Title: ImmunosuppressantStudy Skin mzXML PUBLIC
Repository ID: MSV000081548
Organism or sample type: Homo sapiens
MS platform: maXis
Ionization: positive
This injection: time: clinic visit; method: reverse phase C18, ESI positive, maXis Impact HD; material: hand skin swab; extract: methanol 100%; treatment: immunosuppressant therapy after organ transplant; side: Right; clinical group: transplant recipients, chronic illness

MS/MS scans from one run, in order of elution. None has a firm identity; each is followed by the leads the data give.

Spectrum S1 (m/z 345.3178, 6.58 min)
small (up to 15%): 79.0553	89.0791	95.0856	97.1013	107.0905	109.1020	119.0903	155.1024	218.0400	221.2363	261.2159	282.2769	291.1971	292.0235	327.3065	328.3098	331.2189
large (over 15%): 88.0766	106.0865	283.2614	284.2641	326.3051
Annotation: Low-mass fragments fit 106.0865 C4H12NO2+, 88.0766 C4H10NO+.

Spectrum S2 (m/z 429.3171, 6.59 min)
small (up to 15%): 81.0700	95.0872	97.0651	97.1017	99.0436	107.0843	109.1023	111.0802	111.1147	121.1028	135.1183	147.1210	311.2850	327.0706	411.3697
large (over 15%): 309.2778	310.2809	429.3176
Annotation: [M+Na]+ of C22H46O6; a weak lead is Laureth-5, CCCCCCCCCCCCOCCOCCOCCOCCOCCO or something close to it. Another ion of the same compound would help confirm this.

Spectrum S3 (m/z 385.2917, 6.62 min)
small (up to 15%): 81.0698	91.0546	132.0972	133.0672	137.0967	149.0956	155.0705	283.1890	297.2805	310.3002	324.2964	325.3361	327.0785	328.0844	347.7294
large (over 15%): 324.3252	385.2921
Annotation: Best ion formula, uncertain: C20H42NaO5+. Another ion of the same compound would help confirm this.

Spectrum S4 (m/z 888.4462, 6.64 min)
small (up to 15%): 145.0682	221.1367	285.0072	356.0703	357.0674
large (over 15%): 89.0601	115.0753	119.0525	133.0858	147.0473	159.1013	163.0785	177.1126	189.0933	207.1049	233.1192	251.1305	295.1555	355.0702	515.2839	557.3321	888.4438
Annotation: Low-mass fragments fit 89.0601 C4H9O2+. Often a marker: 89.0601 (polyethylene glycol unit); isomers are possible.

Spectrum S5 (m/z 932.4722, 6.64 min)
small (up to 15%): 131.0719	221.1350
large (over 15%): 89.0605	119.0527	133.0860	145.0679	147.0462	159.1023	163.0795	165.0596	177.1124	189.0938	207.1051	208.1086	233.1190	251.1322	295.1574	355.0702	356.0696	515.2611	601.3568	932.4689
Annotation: Low-mass fragments fit 159.1023 C8H15O3+, 89.0605 C4H9O2+. Often a marker: 89.0605 (polyethylene glycol unit); isomers are possible.

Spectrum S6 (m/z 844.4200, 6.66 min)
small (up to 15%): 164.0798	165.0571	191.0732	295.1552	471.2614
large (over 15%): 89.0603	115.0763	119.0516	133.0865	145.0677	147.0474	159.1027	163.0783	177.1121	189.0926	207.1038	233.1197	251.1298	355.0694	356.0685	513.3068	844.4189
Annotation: Low-mass fragments fit 115.0763 C6H11O2+, 89.0603 C4H9O2+. Often a marker: 89.0603 (polyethylene glycol unit); isomers are possible.

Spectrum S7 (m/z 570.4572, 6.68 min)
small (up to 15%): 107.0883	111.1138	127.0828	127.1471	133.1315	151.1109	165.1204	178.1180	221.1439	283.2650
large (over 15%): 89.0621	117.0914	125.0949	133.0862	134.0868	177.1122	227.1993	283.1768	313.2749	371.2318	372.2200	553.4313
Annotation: Best ion formula, uncertain: C29H64NO9+.

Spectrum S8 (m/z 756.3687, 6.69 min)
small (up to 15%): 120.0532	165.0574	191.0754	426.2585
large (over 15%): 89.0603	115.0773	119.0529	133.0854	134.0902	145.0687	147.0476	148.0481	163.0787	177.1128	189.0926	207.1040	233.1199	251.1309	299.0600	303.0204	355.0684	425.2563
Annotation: Low-mass fragments fit 89.0603 C4H9O2+. Often a marker: 89.0603 (polyethylene glycol unit); isomers are possible.

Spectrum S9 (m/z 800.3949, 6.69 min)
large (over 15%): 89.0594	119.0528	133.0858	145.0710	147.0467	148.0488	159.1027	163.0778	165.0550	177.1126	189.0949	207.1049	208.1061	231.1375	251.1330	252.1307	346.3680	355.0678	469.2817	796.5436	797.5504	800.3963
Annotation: Low-mass fragments fit 159.1027 C8H15O3+, 89.0594 C4H9O2+. Often a marker: 89.0594 (polyethylene glycol unit); isomers are possible.

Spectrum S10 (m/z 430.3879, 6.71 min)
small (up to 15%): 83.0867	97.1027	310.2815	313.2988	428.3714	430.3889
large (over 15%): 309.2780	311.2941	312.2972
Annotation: [M]+ of C25H52NO4; a weak lead is bis(2-hydroxyethyl)-methyl-(2-octadecanoyloxyethyl)azanium, CCCCCCCCCCCCCCCCCC(=O)OCC[N+](C)(CCO)CCO or something close to it. A better scan would help confirm this.
Peaks:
  311.2941 C20H39O2+
  430.3889 C25H52NO4+ (precursor)
Candidates, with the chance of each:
  bis(2-hydroxyethyl)-methyl-(2-octadecanoyloxyethyl)azanium, CCCCCCCCCCCCCCCCCC(=O)OCC[N+](C)(CCO)CCO as [M]+: 0.52
  2-(2-prop-2-enoxyethoxy)ethyl octadecanoate, C=CCOCCOCCOC(=O)CCCCCCCCCCCCCCCCC as [M+NH4]+: 0.03
  2-[2-[2-(methylamino)ethoxy]ethoxy]ethyl octadecanoate, CCCCCCCCCCCCCCCCCC(=O)OCCOCCOCCNC as [M+H]+: 0.03
  not listed: 0.42

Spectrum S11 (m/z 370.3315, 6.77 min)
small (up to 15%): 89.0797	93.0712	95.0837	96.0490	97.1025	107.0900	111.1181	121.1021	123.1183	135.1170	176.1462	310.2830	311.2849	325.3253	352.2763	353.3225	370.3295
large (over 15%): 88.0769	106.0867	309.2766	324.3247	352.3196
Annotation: Ion formula C22H44NO3+; adduct and structure open. A better scan would help confirm this.
Peaks:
  106.0867 C4H12NO2+
  121.1021 C9H13+
  135.1170 C10H15+
  324.3247 C21H42NO+ (CH2O2 lost)
  352.3196 C22H42NO2+ (H2O lost)
  370.3295 C22H44NO3+ (precursor)

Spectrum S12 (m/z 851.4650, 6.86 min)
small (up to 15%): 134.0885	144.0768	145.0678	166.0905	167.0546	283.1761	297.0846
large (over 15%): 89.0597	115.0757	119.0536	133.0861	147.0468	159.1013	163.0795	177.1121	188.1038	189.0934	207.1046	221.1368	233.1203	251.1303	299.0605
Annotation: Low-mass fragments fit 115.0757 C6H11O2+, 89.0597 C4H9O2+. Often a marker: 89.0597 (polyethylene glycol unit); isomers are possible.

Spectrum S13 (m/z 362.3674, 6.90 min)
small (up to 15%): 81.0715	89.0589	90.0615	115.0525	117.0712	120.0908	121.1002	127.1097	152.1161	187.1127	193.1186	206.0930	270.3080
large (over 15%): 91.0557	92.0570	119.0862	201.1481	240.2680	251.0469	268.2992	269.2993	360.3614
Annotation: Low-mass fragments fit 119.0862 C9H11+, 89.0589 C4H9O2+.

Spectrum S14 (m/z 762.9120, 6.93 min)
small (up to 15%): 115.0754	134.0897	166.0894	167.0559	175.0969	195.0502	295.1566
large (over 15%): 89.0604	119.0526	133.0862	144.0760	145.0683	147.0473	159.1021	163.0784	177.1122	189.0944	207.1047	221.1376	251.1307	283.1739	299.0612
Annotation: Low-mass fragments fit 159.1021 C8H15O3+, 144.0760 C5H10N3O2+, 89.0604 C4H9O2+. Often a marker: 89.0604 (polyethylene glycol unit); isomers are possible.

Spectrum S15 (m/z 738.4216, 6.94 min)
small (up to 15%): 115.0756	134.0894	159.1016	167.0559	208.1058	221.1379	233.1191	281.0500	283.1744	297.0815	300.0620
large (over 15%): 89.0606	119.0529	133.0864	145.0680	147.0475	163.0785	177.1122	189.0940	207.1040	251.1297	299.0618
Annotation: Low-mass fragments fit 89.0606 C4H9O2+. Often a marker: 89.0606 (polyethylene glycol unit); isomers are possible.

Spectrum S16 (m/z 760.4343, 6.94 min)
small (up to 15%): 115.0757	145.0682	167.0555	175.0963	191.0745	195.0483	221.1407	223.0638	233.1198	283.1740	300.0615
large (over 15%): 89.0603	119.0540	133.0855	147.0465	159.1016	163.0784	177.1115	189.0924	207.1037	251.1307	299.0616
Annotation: Low-mass fragments fit 115.0757 C6H11O2+, 89.0603 C4H9O2+. Often a marker: 89.0603 (polyethylene glycol unit); isomers are possible.

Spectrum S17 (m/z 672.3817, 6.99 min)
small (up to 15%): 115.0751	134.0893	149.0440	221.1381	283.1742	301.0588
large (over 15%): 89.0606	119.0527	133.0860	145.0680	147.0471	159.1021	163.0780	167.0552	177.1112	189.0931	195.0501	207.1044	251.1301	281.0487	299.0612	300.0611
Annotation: Low-mass fragments fit 159.1021 C8H15O3+, 89.0606 C4H9O2+. Often a marker: 89.0606 (polyethylene glycol unit); isomers are possible.

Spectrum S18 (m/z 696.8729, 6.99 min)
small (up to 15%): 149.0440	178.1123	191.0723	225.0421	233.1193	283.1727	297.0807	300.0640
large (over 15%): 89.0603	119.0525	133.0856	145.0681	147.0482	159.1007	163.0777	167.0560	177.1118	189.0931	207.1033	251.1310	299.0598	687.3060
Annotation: Low-mass fragments fit 89.0603 C4H9O2+. Often a marker: 89.0603 (polyethylene glycol unit); isomers are possible.

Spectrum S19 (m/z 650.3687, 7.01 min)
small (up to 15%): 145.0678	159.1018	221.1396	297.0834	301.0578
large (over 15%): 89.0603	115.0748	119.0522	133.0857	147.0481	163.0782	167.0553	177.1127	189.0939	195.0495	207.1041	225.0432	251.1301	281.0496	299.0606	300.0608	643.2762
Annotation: Low-mass fragments fit 89.0603 C4H9O2+. Often a marker: 89.0603 (polyethylene glycol unit); isomers are possible.

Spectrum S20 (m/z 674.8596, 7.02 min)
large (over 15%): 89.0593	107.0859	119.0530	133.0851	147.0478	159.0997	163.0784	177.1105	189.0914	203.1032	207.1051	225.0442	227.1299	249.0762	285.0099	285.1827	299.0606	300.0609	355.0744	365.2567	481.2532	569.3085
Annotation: Low-mass fragments fit 107.0859 C8H11+, 89.0593 C4H9O2+. Often a marker: 89.0593 (polyethylene glycol unit); isomers are possible.

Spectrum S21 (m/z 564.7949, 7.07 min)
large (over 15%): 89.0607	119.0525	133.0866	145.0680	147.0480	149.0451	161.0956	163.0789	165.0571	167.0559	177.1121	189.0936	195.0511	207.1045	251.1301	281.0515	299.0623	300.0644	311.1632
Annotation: Low-mass fragments fit 89.0607 C4H9O2+. Often a marker: 89.0607 (polyethylene glycol unit); isomers are possible.

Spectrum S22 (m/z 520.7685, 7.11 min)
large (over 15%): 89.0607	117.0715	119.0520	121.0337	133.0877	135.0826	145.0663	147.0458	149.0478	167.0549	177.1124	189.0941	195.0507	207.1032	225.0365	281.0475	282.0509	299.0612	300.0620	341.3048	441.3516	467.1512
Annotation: Low-mass fragments fit 89.0607 C4H9O2+. Often a marker: 89.0607 (polyethylene glycol unit); isomers are possible.
